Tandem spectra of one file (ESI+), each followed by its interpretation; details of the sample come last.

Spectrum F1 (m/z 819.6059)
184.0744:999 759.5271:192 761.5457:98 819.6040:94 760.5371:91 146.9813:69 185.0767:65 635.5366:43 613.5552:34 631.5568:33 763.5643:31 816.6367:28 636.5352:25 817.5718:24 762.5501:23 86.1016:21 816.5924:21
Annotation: Ion formula probably C48H85NO7P+. What was isolated is the M+1 isotope of that ion. Retention time: 8.7 min.

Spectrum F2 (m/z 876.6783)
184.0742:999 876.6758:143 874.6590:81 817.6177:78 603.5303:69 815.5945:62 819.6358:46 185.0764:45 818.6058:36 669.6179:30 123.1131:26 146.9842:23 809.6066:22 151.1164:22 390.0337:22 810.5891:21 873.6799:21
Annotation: A weak lead: PC O-44:6, C52H94NO7P, [M+H]+. Retention time: 8.9 min.
Assigned peaks: 817.6177 = C49H86O7P+ (C3H9N lost) | 819.6358 = C49H88O7P+ (C3H7N lost) | 876.6758 = precursor

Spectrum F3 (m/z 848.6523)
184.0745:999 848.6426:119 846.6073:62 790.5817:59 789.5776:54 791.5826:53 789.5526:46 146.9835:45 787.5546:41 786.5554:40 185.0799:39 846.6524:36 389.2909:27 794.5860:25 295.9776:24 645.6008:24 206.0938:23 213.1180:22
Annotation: A weak lead: PC O-42:6, C50H90NO7P, [M+H]+. Retention time: 8.6 min.
Assigned peaks: 146.9835 = C4H4O4P+ | 789.5776 = C47H82O7P+ (C3H9N lost) | 790.5817 = C46H81NO7P+ (C4H10 lost)

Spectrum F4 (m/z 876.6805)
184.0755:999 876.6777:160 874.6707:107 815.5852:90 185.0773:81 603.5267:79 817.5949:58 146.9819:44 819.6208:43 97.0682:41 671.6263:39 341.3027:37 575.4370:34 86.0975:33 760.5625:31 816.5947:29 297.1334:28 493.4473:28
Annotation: Probably PC O-44:6, C52H94NO7P, as [M+H]+. Retention time: 8.7 min.
Assigned peaks: 819.6208 = C49H88O7P+ (C3H7N lost)

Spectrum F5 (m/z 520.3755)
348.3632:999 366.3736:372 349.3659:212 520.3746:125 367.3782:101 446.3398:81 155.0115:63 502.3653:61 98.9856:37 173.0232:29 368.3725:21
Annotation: Probably LPE O-22:2, C27H54NO6P, as [M+H]+. Retention time: 8.4 min.
Assigned peaks: 348.3632 = C24H46N+ | 366.3736 = C24H48NO+ | 446.3398 = C24H49NO4P+ (C3H6O2 lost) | 502.3653 = C27H53NO5P+ (H2O lost) | 520.3746 = precursor

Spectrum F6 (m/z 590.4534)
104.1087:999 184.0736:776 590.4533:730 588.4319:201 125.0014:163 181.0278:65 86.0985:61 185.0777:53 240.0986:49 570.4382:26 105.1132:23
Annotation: A weak lead: LPC O-24:2, C32H64NO6P, [M+H]+. Retention time: 8.6 min.
Assigned peaks: 104.1087 = C5H14NO+ | 125.0014 = C2H6O4P+ | 240.0986 = C8H19NO5P+ | 590.4533 = precursor

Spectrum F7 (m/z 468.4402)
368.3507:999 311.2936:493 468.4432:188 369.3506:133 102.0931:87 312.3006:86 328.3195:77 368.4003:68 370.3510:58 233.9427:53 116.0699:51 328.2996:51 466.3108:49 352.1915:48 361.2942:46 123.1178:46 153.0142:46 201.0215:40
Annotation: [M+H]+ of C29H57NO3; a weak lead is CCCCCCCCCCCCCCCCCC(=O)OCCN1C(C)(C)CC(O)CC1(C)C or something close to it. Class: Fatty Acyls. Retention time: 8.9 min.
Assigned peaks: 102.0931 = C5H12NO+ | 116.0699 = C5H10NO2+ | 123.1178 = C9H15+ | 311.2936 = C20H39O2+ | 328.3195 = C20H42NO2+ | 368.3507 = C23H46NO2+ | 369.3506 = C27H45+ (C2H13NO3 lost) | 468.4432 = precursor
Chance of each structure for C29H57NO3 [M+H]+: 0.60 CCCCCCCCCCCCCCCCCC(=O)OCCN1C(C)(C)CC(O)CC1(C)C | 0.40 none of these

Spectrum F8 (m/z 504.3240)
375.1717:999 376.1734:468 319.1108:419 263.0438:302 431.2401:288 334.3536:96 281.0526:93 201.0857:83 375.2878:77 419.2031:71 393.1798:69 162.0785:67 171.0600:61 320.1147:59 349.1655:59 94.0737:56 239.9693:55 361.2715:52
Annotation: Ion formula probably C29H47NO4P+. This ion alone may not settle the call. Retention time: 8.4 min.
Assigned peaks: 319.1108 = C17H20O4P+ | 375.1717 = C21H28O4P+

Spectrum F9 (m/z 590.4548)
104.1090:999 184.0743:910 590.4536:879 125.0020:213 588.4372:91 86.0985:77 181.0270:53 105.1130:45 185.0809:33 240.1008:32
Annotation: Composition C32H65NO6P+; not identified further. Class: Glycerophospholipids. Retention time: 8.7 min.

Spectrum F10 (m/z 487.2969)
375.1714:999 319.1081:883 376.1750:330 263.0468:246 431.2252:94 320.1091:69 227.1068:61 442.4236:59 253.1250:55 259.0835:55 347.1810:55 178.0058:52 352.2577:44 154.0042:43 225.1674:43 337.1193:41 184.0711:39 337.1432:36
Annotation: [M+H]+ of C29H43O4P; best candidate, uncertain: CC(C)(C)c1cc2c(c(C(C)(C)C)c1)OP(=O)(O)Oc1c(cc(C(C)(C)C)cc1C(C)(C)C)C2. Class: Organic phosphoric acids and derivatives. Retention time: 8.4 min.
Assigned peaks: 319.1081 = C17H20O4P+ | 347.1810 = C20H28O3P+ | 375.1714 = C21H28O4P+
Chance of each structure for C29H43O4P [M+H]+: 0.50 CC(C)(C)c1cc2c(c(C(C)(C)C)c1)OP(=O)(O)Oc1c(cc(C(C)(C)C)cc1C(C)(C)C)C2 | 0.04 CC(C)(C)c1ccc2c(C(C)(C)C)c1Cc1c(C(C)(C)C)ccc(c1C(C)(C)C)OP(=O)(O)O2 | 0.04 COP1(=O)Oc2c(cc(C(C)(C)C)cc2C(C)(C)C)-c2cc(C(C)(C)C)cc(C(C)(C)C)c2O1 | 0.04 CC(C)(C)c1cc2c(c(C(C)(C)C)c1)Cc1c(cc(C(C)(C)C)cc1C(C)(C)C)OP(=O)(O)O2 | 0.38 none of these

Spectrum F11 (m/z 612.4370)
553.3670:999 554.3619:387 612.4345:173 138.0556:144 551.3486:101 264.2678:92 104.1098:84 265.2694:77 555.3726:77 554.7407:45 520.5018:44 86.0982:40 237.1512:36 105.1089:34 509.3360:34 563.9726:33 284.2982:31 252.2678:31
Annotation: A weak lead: LPC O-24:2, C32H64NO6P, [M+Na]+. This ion alone may not settle the call. Retention time: 8.7 min.
Assigned peaks: 138.0556 = C7H8NO2+ | 553.3670 = C29H55NaO6P+ (C3H9N lost) | 554.3619 = C28H54NNaO6P+ (C4H10 lost) | 555.3726 = C29H57NaO6P+ (C3H7N lost) | 612.4345 = precursor

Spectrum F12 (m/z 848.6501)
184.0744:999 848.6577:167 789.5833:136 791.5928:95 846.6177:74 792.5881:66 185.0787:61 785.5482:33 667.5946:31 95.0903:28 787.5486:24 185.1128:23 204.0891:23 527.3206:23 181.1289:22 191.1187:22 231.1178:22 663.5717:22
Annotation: A weak lead: PC O-42:6, C50H90NO7P, [M+H]+. This scan alone may not settle the call. Retention time: 8.7 min.
Assigned peaks: 789.5833 = C47H82O7P+ (C3H9N lost) | 791.5928 = C47H84O7P+ (C3H7N lost) | 792.5881 = C46H83NO7P+ (C4H8 lost) | 848.6577 = precursor

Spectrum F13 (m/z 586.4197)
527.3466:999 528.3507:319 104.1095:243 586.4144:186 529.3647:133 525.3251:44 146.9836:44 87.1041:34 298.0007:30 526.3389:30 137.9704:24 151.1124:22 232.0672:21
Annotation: Probably LPC O-22:1, C30H62NO6P, as [M+Na]+. Retention time: 8.5 min.
Assigned peaks: 527.3466 = C27H53NaO6P+ (C3H9N lost) | 529.3647 = C27H55NaO6P+ (C3H7N lost) | 586.4144 = precursor

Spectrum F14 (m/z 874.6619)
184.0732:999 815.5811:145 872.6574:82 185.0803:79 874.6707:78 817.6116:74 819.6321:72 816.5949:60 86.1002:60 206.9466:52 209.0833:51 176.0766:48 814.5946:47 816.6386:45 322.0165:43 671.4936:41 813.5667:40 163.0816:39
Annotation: C52H93NO7P+; most likely C52H92NO7P as [M+H]+. No structure assigned. This scan alone may not settle the call. Retention time: 8.8 min.
Assigned peaks: 185.0803 = C9H13O4+ | 816.5949 = C48H83NO7P+ (C4H10 lost) | 817.6116 = C49H86O7P+ (C3H7N lost) | 819.6321 = C49H88O7P+ (C3H5N lost) | 874.6707 = precursor

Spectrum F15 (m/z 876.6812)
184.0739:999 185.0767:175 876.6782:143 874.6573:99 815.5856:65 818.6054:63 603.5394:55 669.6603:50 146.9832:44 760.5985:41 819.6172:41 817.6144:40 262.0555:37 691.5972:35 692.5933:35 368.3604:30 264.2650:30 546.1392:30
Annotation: C52H95NO7P+; most likely C52H94NO7P as [M+H]+. No structure assigned. Retention time: 8.9 min.
Assigned peaks: 146.9832 = C4H4O4P+ | 603.5394 = C39H71O4+ | 760.5985 = C46H83NO5P+ | 817.6144 = C49H86O7P+ (C3H9N lost) | 818.6054 = C48H85NO7P+ (C4H10 lost) | 876.6782 = precursor

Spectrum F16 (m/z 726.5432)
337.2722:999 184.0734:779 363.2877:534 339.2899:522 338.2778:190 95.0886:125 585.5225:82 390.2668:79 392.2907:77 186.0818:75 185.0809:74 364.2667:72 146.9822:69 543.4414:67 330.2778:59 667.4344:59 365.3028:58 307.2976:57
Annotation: Ion formula probably C41H77NO7P+. Class: Glycerophospholipids. Retention time: 8.5 min.
Assigned peaks: 185.0809 = C9H13O4+ | 307.2976 = C21H39O+ | 330.2778 = C22H36NO+ | 337.2722 = C21H37O3+ | 339.2899 = C21H39O3+ | 363.2877 = C23H39O3+ | 365.3028 = C23H41O3+ | 390.2668 = C23H36NO4+ | 543.4414 = C35H59O4+ | 585.5225 = C39H69O3+

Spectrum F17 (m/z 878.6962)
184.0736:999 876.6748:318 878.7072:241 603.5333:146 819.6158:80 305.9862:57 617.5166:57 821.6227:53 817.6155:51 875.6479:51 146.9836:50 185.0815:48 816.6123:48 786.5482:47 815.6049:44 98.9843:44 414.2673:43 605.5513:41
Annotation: Probably PC O-44:5, C52H96NO7P, as [M+H]+. Retention time: 8.6 min.
Assigned peaks: 98.9843 = H4O4P+ | 146.9836 = C4H4O4P+ | 185.0815 = C9H13O4+ | 414.2673 = C25H36NO4+ | 605.5513 = C39H73O4+ | 878.7072 = precursor

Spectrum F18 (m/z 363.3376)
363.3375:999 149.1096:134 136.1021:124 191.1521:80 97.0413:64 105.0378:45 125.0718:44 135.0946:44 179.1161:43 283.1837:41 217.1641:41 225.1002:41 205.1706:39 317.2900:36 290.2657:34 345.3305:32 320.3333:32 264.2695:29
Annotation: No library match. No confident formula. Precursor loses H2O to 345.3305, HNCO to 320.3333. By mass alone: 97.0413 C4H5N2O+. Retention time: 8.7 min.

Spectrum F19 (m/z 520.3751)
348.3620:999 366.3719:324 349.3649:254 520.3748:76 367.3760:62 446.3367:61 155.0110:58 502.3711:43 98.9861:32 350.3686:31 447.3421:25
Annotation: Probably LPE O-22:2, C27H54NO6P, as [M+H]+. Retention time: 8.4 min.
Assigned peaks: 348.3620 = C24H46N+ | 366.3719 = C24H48NO+ | 446.3367 = C24H49NO4P+ (C3H6O2 lost) | 502.3711 = C27H53NO5P+ (H2O lost) | 520.3748 = precursor

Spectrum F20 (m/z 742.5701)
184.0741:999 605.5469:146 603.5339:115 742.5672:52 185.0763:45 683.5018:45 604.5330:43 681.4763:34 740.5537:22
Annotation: A weak lead: PC O-34:3, C42H80NO7P, [M+H]+. This scan alone may not settle the call. Retention time: 8.9 min.
Assigned peaks: 604.5330 = C38H70NO4+ | 683.5018 = C39H72O7P+ (C3H9N lost) | 742.5672 = precursor

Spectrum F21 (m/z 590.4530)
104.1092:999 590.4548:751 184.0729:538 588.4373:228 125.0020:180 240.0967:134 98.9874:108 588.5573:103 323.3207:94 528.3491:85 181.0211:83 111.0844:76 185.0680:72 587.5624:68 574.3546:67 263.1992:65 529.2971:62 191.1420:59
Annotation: Composition C32H65NO6P+; not identified further. Retention time: 8.6 min.

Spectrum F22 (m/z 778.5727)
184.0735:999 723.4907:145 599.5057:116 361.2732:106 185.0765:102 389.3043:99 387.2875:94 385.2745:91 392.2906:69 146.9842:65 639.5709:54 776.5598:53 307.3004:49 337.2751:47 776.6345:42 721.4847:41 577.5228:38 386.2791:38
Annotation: C45H81NO7P+; most likely C45H80NO7P as [M+H]+. No structure assigned. Retention time: 8.6 min.
Assigned peaks: 146.9842 = C4H4O4P+ | 307.3004 = C21H39O+ | 337.2751 = C21H37O3+ | 361.2732 = C23H37O3+ | 387.2875 = C25H39O3+ | 389.3043 = C25H41O3+ | 599.5057 = C39H67O4+ | 639.5709 = C43H75O3+

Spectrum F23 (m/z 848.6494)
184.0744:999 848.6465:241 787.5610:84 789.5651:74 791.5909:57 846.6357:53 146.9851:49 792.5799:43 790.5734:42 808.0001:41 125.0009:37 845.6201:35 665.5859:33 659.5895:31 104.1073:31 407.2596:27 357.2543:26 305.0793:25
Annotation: A weak lead: PC O-42:6, C50H90NO7P, [M+H]+. This scan alone may not settle the call. Retention time: 8.6 min.
Assigned peaks: 146.9851 = C4H4O4P+ | 790.5734 = C46H81NO7P+ (C4H10 lost) | 791.5909 = C47H84O7P+ (C3H7N lost) | 848.6465 = precursor

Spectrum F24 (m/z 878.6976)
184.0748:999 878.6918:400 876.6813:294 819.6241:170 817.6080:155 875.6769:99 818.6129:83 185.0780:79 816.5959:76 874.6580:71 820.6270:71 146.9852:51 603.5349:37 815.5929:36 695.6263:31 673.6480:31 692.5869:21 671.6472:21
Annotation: C52H97NO7P+; most likely C52H96NO7P as [M+H]+. No structure assigned. Retention time: 8.9 min.
Assigned peaks: 146.9852 = C4H4O4P+ | 819.6241 = C49H88O7P+ (C3H9N lost) | 878.6918 = precursor

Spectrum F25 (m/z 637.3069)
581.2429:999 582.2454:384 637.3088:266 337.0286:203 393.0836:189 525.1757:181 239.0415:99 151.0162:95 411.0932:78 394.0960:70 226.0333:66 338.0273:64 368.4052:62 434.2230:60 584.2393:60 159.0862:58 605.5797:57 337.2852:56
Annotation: Ion formula probably C33H51O8P2+. Retention time: 8.7 min.
Assigned peaks: 337.2852 = C18H42O3P+ | 393.0836 = C15H23O8P2+ | 525.1757 = C25H35O8P2+ | 581.2429 = C29H43O8P2+ (C4H8 lost) | 637.3088 = precursor
Chance of each structure for C33H50O8P2 [M+H]+: 0.27 CC(C)(C)c1ccc(OP2(=O)OCC3(CO2)COP(=O)(Oc2ccc(C(C)(C)C)cc2C(C)(C)C)OC3)c(C(C)(C)C)c1 | 0.73 none of these

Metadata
Species: Homo sapiens
Acquired on: maXis
Study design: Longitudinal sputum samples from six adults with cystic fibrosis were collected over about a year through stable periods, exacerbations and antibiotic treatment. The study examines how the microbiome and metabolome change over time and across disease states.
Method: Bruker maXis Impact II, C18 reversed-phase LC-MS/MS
Clinical group: cystic fibrosis
Extract: ethyl acetate and methanol
Material: sputum
Project: Longitudinal CF Sputum Samples
Tags: Cystic Fibrosis
MassIVE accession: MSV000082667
